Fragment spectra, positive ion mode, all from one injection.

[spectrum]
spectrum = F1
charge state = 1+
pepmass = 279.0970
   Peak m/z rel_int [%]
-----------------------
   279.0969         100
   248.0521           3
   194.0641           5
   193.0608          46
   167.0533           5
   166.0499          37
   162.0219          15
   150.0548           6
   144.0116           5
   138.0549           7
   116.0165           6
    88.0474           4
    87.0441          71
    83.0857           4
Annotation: Candidate ion formulas, none certain: C13H15N2O5+ (66% of fragment height). If right, neutral C13H14N2O5, [M+H]+. Under C13H15N2O5+: peaks explained: 193.0608 C9H9N2O3+, 166.0499 C8H8NO3+, 150.0548 C8H8NO2+, 138.0549 C7H8NO2+, 87.0441 C4H7O2+, 83.0857 C6H11+. RT = 1.6 min

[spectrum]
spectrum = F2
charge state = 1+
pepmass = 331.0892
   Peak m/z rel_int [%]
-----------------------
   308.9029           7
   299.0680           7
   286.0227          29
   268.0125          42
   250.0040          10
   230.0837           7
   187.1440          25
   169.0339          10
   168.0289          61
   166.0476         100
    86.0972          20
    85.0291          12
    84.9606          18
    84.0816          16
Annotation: The ion at 166.0476 would be the monomer if this is a proton-bound dimer. Small ions: 86.0972 C5H12N+, 85.0291 C4H5O2+, 84.0816 C5H10N+. Often a marker: 86.0972 (leucine or isoleucine immonium), 84.0816 (lysine or pipecolate immonium); isomers are possible. RT = 1.6 min

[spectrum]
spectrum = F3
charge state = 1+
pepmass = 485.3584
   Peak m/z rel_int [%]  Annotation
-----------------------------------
   485.3581          79 C26H49N2O6+ precursor
   302.1956          15 C15H28NO5+ from *OC(=O)CCC(=O)OC1CC(C)(C)N(CCO)C(C)(C)C1
   196.0633           5
   184.1700           6 C11H22NO+ from *C1CC(C)(C)N(CCO)C(C)(C)C1
   166.0503          10  C8H8NO3+
   138.0566           5
   128.1071           7  C7H14NO+
   123.1168           7    C9H15+
   103.0958           5
   102.0914         100  C5H12NO+
    84.0818           5 C5H10N+ tetrahydropyridinium (piperidine type)
Annotation: Likely CC1(C)CC(OC(=O)CCC(=O)OC2CC(C)(C)N(CCO)C(C)(C)C2)CC(C)(C)N1CCO (C26H48N2O6, [M+H]+). Class: Piperidines. RT = 1.6 min.
Possible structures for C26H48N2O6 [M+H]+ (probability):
CC1(C)CC(OC(=O)CCC(=O)OC2CC(C)(C)N(CCO)C(C)(C)C2)CC(C)(C)N1CCO (71%)
CCON1C(C)(C)CC(OC(=O)CCC(=O)OC2CC(C)(C)N(OCC)C(C)(C)C2)CC1(C)C (4%)
other (25%)

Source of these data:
Source: Zea mays
MS platform: Q-Exactive
Preparation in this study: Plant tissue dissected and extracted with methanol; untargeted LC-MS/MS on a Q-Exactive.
Treatment: untreated control
Material: corn plant tissue
Extract: methanol
Study: Corn-Bacillus Interaction V
Keywords: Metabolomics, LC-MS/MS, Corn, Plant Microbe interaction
